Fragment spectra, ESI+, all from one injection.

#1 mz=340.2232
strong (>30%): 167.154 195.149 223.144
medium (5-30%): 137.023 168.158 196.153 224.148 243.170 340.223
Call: Ion formula probably C17H30N3O4+. (p = 0.78). Observed at 131 s.
Peak formulas, by exact mass: 137.023 C7H5O3+ | 167.154 C10H19N2+ | 195.149 C11H19N2O+ | 223.144 C12H19N2O2+ | 243.170 C12H23N2O3+ loss of C5H7NO | 340.223 C17H30N3O4+ precursor

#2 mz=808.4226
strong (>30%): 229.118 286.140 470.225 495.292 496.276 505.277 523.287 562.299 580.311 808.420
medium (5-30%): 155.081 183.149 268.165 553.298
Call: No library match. Formula: undetermined. Small ions: 155.081 C7H11N2O2+. Observed at 134 s.

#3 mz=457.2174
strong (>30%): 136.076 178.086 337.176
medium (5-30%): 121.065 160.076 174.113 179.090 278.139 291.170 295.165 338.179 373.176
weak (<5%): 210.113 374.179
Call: Likely formula C21H32N2O9 ([M+H]+, ion C21H33N2O9+). (p = 0.80). Observed at 135 s.
Peak formulas, by exact mass: 121.065 C8H9O+ | 136.076 C8H10NO+ | 160.076 C10H10NO+ | 174.113 C8H16NO3+ | 178.086 C10H12NO2+ | 210.113 C11H16NO3+ | 278.139 C15H20NO4+ | 291.170 C16H23N2O3+ | 295.165 C15H23N2O4+ | 337.176 C17H25N2O5+ | 373.176 C20H25N2O5+ loss of CH8O4

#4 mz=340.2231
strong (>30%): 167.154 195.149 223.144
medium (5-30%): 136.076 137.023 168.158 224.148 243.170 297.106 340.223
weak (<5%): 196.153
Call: Ion formula probably C17H30N3O4+. (p = 0.78). Observed at 136 s.
Peak formulas, by exact mass: 136.076 C8H10NO+ | 137.023 C7H5O3+ | 167.154 C10H19N2+ | 195.149 C11H19N2O+ | 223.144 C12H19N2O2+ | 243.170 C12H23N2O3+ loss of C5H7NO | 340.223 C17H30N3O4+ precursor

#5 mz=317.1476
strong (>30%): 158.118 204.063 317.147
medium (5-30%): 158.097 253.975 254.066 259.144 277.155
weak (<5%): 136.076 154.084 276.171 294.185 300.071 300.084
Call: Ion formula probably C15H22N2NaO4+. (p = 0.59). Observed at 141 s.
Peak formulas, by exact mass: 136.076 C8H10NO+ | 154.084 C6H13NNaO2+ | 158.097 C11H12N+ | 158.118 C8H16NO2+ | 204.063 C9H11NNaO3+ | 259.144 C15H19N2O2+ loss of H3NaO2 | 277.155 C15H21N2O3+ loss of HNaO | 317.147 C15H22N2NaO4+ precursor

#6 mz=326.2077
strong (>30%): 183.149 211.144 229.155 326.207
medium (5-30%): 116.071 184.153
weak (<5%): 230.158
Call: [M+H]+ of C16H27N3O4; a weak lead is Pro-Pro-Ile, CCC(C)C(NC(=O)C1CCCN1C(=O)C1CCCN1)C(=O)O or something close to it. (p = 0.51). Observed at 143 s.
Peak formulas, by exact mass: 116.071 C5H10NO2+ | 183.149 C10H19N2O+ | 211.144 C11H19N2O2+ | 229.155 C11H21N2O3+ loss of C5H7NO | 326.207 C16H28N3O4+ precursor
Possible structures for C16H27N3O4 [M+H]+ (probability): Pro-Ile-Pro, CCC(C)C(NC(=O)C1CCCN1)C(=O)N1CCCC1C(=O)O, p=20% | Pro-Pro-Ile, CCC(C)C(NC(=O)C1CCCN1C(=O)C1CCCN1)C(=O)O, p=11% | Pro-Leu-Pro, CC(C)CC(NC(=O)C1CCCN1)C(=O)N1CCCC1C(=O)O, p=8% | Pro-Pro-Leu, CC(C)CC(NC(=O)C1CCCN1C(=O)C1CCCN1)C(=O)O, p=5% | something else, p=56%

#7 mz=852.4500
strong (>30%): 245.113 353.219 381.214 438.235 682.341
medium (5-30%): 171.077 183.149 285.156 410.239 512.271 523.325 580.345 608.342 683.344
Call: Likely formula C38H61N9O13 ([M+H]+, ion C38H62N9O13+). (p = 0.77). Observed at 144 s.
Peak formulas, by exact mass: 171.077 C7H11N2O3+ | 183.149 C10H19N2O+ | 245.113 C10H17N2O5+ | 682.341 C30H48N7O11+

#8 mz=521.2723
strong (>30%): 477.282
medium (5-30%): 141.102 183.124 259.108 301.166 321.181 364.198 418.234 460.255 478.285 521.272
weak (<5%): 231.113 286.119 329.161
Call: Ion formula probably C24H37N6O7+. (p = 0.60). Observed at 151 s.
Peak formulas, by exact mass: 141.102 C7H13N2O+ | 183.124 C8H15N4O+ | 231.113 C13H15N2O2+ | 259.108 C14H15N2O3+ | 286.119 C15H16N3O3+ | 321.181 C17H25N2O4+ | 364.198 C17H26N5O4+ | 418.234 C22H32N3O5+ | 460.255 C23H34N5O5+ loss of CH3NO2 | 477.282 C23H37N6O5+ loss of CO2 | 521.272 C24H37N6O7+ precursor

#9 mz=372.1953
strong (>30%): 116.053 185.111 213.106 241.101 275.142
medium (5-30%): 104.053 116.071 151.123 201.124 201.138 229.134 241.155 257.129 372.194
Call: Likely formula C17H29N3O4S ([M+H]+, ion C17H30N3O4S+). This scan alone may not settle the call. (p = 0.76). Observed at 155 s.
Peak formulas, by exact mass: 104.053 C4H10NS+ | 116.053 C5H10NS+ | 116.071 C5H10NO2+ | 151.123 C9H15N2+ | 185.111 C9H17N2S+ | 201.124 C9H17N2O3+ | 201.138 C13H17N2+ | 213.106 C10H17N2OS+ | 229.134 C14H17N2O+ | 241.101 C11H17N2O2S+ | 241.155 C12H21N2O3+ | 257.129 C15H17N2O2+ | 275.142 C12H23N2O3S+ loss of C5H7NO | 372.194 C17H30N3O4S+ precursor

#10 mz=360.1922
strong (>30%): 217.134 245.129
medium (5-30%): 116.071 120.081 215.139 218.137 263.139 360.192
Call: [M+H]+ of C19H25N3O4; probably Pro-Phe-Pro, O=C(NC(Cc1ccccc1)C(=O)N1CCCC1C(=O)O)C1CCCN1 or a near isomer. (p = 0.72). Observed at 155 s.
Peak formulas, by exact mass: 116.071 C5H10NO2+ | 120.081 C8H10N+ | 215.139 C10H19N2O3+ | 217.134 C13H17N2O+ | 245.129 C14H17N2O2+ | 263.139 C14H19N2O3+ loss of C5H7NO | 360.192 C19H26N3O4+ precursor
Possible structures for C19H25N3O4 [M+H]+ (probability): Pro-Phe-Pro, O=C(NC(Cc1ccccc1)C(=O)N1CCCC1C(=O)O)C1CCCN1, p=72% | Phe-Pro-Pro, NC(Cc1ccccc1)C(=O)N1CCCC1C(=O)N1CCCC1C(=O)O, p=8% | something else, p=20%

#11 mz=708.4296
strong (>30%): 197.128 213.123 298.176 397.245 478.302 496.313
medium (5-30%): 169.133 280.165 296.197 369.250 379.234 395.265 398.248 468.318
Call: [M+H]+ of C34H57N7O9; probably CC(C)C(NC(=O)C(NC(=O)C1CCCN1C(=O)C(N)C(C)O)C(C)C)C(=O)NC(C(=O)N1CCCC1C(=O)N1CCCC1C(=O)O)C(C)C or a near isomer. Class: Polypeptides. (p = 0.80). Observed at 158 s.
Peak formulas, by exact mass: 169.133 C9H17N2O+ | 197.128 C10H17N2O2+ | 213.123 C10H17N2O3+ | 280.165 C14H22N3O3+ | 296.197 C15H26N3O3+ | 298.176 C14H24N3O4+ | 496.313 C24H42N5O6+
Possible structures for C34H57N7O9 [M+H]+ (probability): CC(C)C(NC(=O)C(NC(=O)C1CCCN1C(=O)C(N)C(C)O)C(C)C)C(=O)NC(C(=O)N1CCCC1C(=O)N1CCCC1C(=O)O)C(C)C, p=80% | something else, p=20%

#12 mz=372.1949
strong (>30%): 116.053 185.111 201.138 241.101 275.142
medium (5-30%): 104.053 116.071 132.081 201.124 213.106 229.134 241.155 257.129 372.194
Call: Likely formula C17H29N3O4S ([M+H]+, ion C17H30N3O4S+). This scan alone may not settle the call. (p = 0.74). Observed at 160 s.
Peak formulas, by exact mass: 104.053 C4H10NS+ | 116.053 C5H10NS+ | 116.071 C5H10NO2+ | 132.081 C9H10N+ | 185.111 C9H17N2S+ | 201.124 C9H17N2O3+ | 201.138 C13H17N2+ | 213.106 C10H17N2OS+ | 229.134 C14H17N2O+ | 241.101 C11H17N2O2S+ | 241.155 C12H21N2O3+ | 257.129 C15H17N2O2+ | 275.142 C12H23N2O3S+ loss of C5H7NO | 372.194 C17H30N3O4S+ precursor

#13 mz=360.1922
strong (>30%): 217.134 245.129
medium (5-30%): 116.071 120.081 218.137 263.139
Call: [M+H]+ of C19H25N3O4; probably Pro-Phe-Pro, O=C(NC(Cc1ccccc1)C(=O)N1CCCC1C(=O)O)C1CCCN1 or a near isomer. Class: Polypeptides. (p = 0.73). Observed at 160 s.
Peak formulas, by exact mass: 116.071 C5H10NO2+ | 120.081 C8H10N+ | 217.134 C13H17N2O+ | 245.129 C14H17N2O2+ | 263.139 C14H19N2O3+ loss of C5H7NO
Possible structures for C19H25N3O4 [M+H]+ (probability): Pro-Phe-Pro, O=C(NC(Cc1ccccc1)C(=O)N1CCCC1C(=O)O)C1CCCN1, p=73% | Phe-Pro-Pro, NC(Cc1ccccc1)C(=O)N1CCCC1C(=O)N1CCCC1C(=O)O, p=8% | something else, p=19%

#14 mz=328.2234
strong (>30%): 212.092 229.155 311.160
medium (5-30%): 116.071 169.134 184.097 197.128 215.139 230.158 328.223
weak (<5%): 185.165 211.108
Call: [M+H]+ of C16H29N3O4; a weak lead is CCC(C)C(NC(=O)C1CCCN1C(=O)C(N)C(C)C)C(=O)O or something close to it. (p = 0.51). Observed at 164 s.
Peak formulas, by exact mass: 116.071 C5H10NO2+ | 169.134 C9H17N2O+ | 184.097 C9H14NO3+ | 185.165 C10H21N2O+ | 197.128 C10H17N2O2+ | 211.108 C10H15N2O3+ | 212.092 C10H14NO4+ | 215.139 C10H19N2O3+ | 229.155 C11H21N2O3+ loss of C5H9NO | 328.223 C16H30N3O4+ precursor

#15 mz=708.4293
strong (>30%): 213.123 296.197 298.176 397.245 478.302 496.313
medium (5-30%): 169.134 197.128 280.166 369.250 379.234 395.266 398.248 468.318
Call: [M+H]+ of C34H57N7O9; probably CC(C)C(NC(=O)C(NC(=O)C1CCCN1C(=O)C(N)C(C)O)C(C)C)C(=O)NC(C(=O)N1CCCC1C(=O)N1CCCC1C(=O)O)C(C)C or a near isomer. Class: Polypeptides. (p = 0.80). Observed at 168 s.
Peak formulas, by exact mass: 169.134 C9H17N2O+ | 197.128 C10H17N2O2+ | 213.123 C10H17N2O3+ | 280.166 C14H22N3O3+ | 296.197 C15H26N3O3+ | 298.176 C14H24N3O4+ | 496.313 C24H42N5O6+
Possible structures for C34H57N7O9 [M+H]+ (probability): CC(C)C(NC(=O)C(NC(=O)C1CCCN1C(=O)C(N)C(C)O)C(C)C)C(=O)NC(C(=O)N1CCCC1C(=O)N1CCCC1C(=O)O)C(C)C, p=80% | something else, p=20%

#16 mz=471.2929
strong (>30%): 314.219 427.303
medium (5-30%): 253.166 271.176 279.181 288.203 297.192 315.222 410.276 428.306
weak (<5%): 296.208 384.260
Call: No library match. Formula: undetermined. Mass differences fit CO2 to 427.303. Observed at 173 s.

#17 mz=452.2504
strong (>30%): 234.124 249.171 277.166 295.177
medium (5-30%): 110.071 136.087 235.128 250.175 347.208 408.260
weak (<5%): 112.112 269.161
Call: Ion formula probably C21H34N5O6+. (p = 0.60). Observed at 175 s.
Peak formulas, by exact mass: 110.071 C5H8N3+ | 112.112 C7H14N+ | 136.087 C7H10N3+ | 234.124 C12H16N3O2+ | 249.171 C13H21N4O+ | 269.161 C12H21N4O3+ | 277.166 C14H21N4O2+ | 295.177 C14H23N4O3+ | 347.208 C18H27N4O3+ | 408.260 C20H34N5O4+ loss of CO2

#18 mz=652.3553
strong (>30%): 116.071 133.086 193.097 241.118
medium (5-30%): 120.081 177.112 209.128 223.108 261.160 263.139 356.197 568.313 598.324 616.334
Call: Ion formula probably C31H50N5O10+. (p = 0.72). Observed at 186 s.
Peak formulas, by exact mass: 116.071 C5H10NO2+ | 120.081 C8H10N+ | 133.086 C6H13O3+ | 177.112 C8H17O4+ | 193.097 C10H13N2O2+ | 209.128 C11H17N2O2+ | 223.108 C11H15N2O3+ | 241.118 C11H17N2O4+ | 261.160 C15H21N2O2+ | 263.139 C14H19N2O3+ | 356.197 C20H26N3O3+ | 598.324 C31H44N5O7+ loss of 3 H2O | 616.334 C31H46N5O8+ loss of 2 H2O

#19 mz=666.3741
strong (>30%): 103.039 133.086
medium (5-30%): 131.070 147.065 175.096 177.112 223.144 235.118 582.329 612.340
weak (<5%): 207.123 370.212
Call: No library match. Formula candidates: C37H52N3O8+ (95% of fragment height). Small ions: 133.086 C6H13O3+, 131.070 C6H11O3+, 103.039 C4H7O3+. Observed at 187 s.

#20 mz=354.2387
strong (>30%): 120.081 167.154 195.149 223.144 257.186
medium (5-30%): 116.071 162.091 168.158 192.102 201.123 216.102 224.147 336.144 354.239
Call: Likely formula C18H31N3O4 ([M+H]+, ion C18H32N3O4+). Class: Carboxylic acids and derivatives. (p = 0.89). Observed at 187 s.
Peak formulas, by exact mass: 116.071 C5H10NO2+ | 120.081 C8H10N+ | 162.091 C10H12NO+ | 167.154 C10H19N2+ | 192.102 C11H14NO2+ | 195.149 C11H19N2O+ | 201.123 C9H17N2O3+ | 223.144 C12H19N2O2+ | 257.186 C13H25N2O3+ loss of C5H7NO | 354.239 C18H32N3O4+ precursor

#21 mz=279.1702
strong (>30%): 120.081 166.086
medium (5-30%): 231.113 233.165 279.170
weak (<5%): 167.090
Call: [M+H]+ of C15H22N2O3; a weak lead is H-Leu-Phe-OH, CC(C)CC(N)C(=O)NC(Cc1ccccc1)C(=O)O or something close to it. Class: Carboxylic acids and derivatives. (p = 0.58). Observed at 192 s.
Peak formulas, by exact mass: 120.081 C8H10N+ | 166.086 C9H12NO2+ | 231.113 C13H15N2O2+ loss of C2H8O | 233.165 C14H21N2O+ loss of CH2O2 | 279.170 C15H23N2O3+ precursor

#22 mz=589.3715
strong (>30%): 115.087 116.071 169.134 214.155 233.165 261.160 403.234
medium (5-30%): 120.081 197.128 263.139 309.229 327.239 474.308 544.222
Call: [M+H]+ of C30H48N6O6; a weak lead is CC(C)CC(NC(=O)C(CCCN)NC(=O)C(N)C(C)C)C(=O)NC(Cc1ccccc1)C(=O)N1CCCC1C(=O)O or something close to it. (p = 0.52). Observed at 193 s.
Peak formulas, by exact mass: 115.087 C5H11N2O+ | 116.071 C5H10NO2+ | 120.081 C8H10N+ | 169.134 C9H17N2O+ | 197.128 C10H17N2O2+ | 214.155 C10H20N3O2+ | 233.165 C14H21N2O+ | 261.160 C15H21N2O2+ | 263.139 C14H19N2O3+ | 309.229 C16H29N4O2+ | 327.239 C16H31N4O3+ | 403.234 C21H31N4O4+ | 474.308 C25H40N5O4+
Possible structures for C30H48N6O6 [M+H]+ (probability): CC(C)CC(NC(=O)C(CCCN)NC(=O)C(N)C(C)C)C(=O)NC(Cc1ccccc1)C(=O)N1CCCC1C(=O)O, p=16% | something else, p=84%

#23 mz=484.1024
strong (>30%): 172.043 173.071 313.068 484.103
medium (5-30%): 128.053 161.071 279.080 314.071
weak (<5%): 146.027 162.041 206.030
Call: Likely formula C20H25N3O5S3 ([M+H]+, ion C20H26N3O5S3+). Class: Carboxylic acids and derivatives. (p = 0.86). Observed at 194 s.
Peak formulas, by exact mass: 128.053 C6H10NS+ | 146.027 C5H8NO2S+ | 161.071 C9H9N2O+ | 172.043 C7H10NO2S+ | 173.071 C10H9N2O+ | 206.030 C7H12NO2S2+ | 279.080 C13H15N2O3S+ | 313.068 C13H17N2O3S2+ | 484.103 C20H26N3O5S3+ precursor

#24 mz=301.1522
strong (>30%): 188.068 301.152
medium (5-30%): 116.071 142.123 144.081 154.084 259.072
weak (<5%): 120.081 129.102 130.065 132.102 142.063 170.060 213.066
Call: Likely formula C15H22N2O3 ([M+Na]+, ion C15H22N2NaO3+). (p = 0.77). Observed at 197 s.
Peak formulas, by exact mass: 116.071 C5H10NO2+ | 120.081 C8H10N+ | 129.102 C6H13N2O+ | 130.065 C9H8N+ | 132.102 C6H14NO2+ | 142.063 C8H9NNa+ | 142.123 C8H16NO+ | 144.081 C10H10N+ | 154.084 C6H13NNaO2+ | 188.068 C9H11NNaO2+ | 301.152 C15H22N2NaO3+ precursor

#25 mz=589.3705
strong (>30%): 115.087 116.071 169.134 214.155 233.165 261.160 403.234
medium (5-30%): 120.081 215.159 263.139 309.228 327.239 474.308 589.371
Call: [M+H]+ of C30H48N6O6; a weak lead is CC(C)CC(NC(=O)C(CCCN)NC(=O)C(N)C(C)C)C(=O)NC(Cc1ccccc1)C(=O)N1CCCC1C(=O)O or something close to it. Class: Polypeptides. (p = 0.52). Observed at 199 s.
Peak formulas, by exact mass: 115.087 C5H11N2O+ | 116.071 C5H10NO2+ | 120.081 C8H10N+ | 169.134 C9H17N2O+ | 214.155 C10H20N3O2+ | 233.165 C14H21N2O+ | 261.160 C15H21N2O2+ | 263.139 C14H19N2O3+ | 327.239 C16H31N4O3+ | 403.234 C21H31N4O4+ | 474.308 C25H40N5O4+ | 589.371 C30H49N6O6+ precursor
Possible structures for C30H48N6O6 [M+H]+ (probability): CC(C)CC(NC(=O)C(CCCN)NC(=O)C(N)C(C)C)C(=O)NC(Cc1ccccc1)C(=O)N1CCCC1C(=O)O, p=16% | something else, p=84%

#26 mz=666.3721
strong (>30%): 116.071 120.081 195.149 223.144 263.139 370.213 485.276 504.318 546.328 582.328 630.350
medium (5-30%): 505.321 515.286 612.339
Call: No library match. Formula: undetermined. Mass differences fit 2 H2O to 630.350, C6H10O5 to 504.318. Small ions: 120.081 C8H10N+, 116.071 C5H10NO2+. Observed at 199 s.

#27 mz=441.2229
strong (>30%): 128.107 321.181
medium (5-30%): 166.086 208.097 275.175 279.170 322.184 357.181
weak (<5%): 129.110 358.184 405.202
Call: Likely formula C21H32N2O8 ([M+H]+, ion C21H33N2O8+). (p = 0.87). Observed at 202 s.
Peak formulas, by exact mass: 128.107 C7H14NO+ | 166.086 C9H12NO2+ | 208.097 C11H14NO3+ | 275.175 C16H23N2O2+ | 279.170 C15H23N2O3+ | 321.181 C17H25N2O4+ | 357.181 C20H25N2O4+ loss of CH8O4 | 405.202 C21H29N2O6+ loss of 2 H2O
Possible structures for C21H32N2O8 [M+H]+ (probability): CC(C)CC(NC1OC(CO)C(O)C(O)C1O)C(=O)NC(Cc1ccccc1)C(=O)O (in silico), p=11% | something else, p=89%

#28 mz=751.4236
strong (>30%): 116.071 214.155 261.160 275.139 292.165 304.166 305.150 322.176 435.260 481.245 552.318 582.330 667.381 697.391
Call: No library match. Formula: undetermined. Mass differences fit 3 H2O to 697.391. Small ions: 116.071 C5H10NO2+. Observed at 203 s.

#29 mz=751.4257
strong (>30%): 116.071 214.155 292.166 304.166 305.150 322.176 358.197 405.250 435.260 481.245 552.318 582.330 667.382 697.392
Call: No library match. Formula: undetermined. Mass differences fit 3 H2O to 697.392. Small ions: 116.071 C5H10NO2+. Observed at 203 s.

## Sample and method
Species: Brevibacillus sp. BC25
Mass spectrometer: Q Exactive
Strain: Brevibacillus sp. BC25
Method: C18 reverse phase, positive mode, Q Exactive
Medium: R2A
Extract: methanol-water (1:1)
Material: culture supernatant
Dataset: Populus trees 153 microbial isolates
Keywords: Populus tree, Plant-microbiome
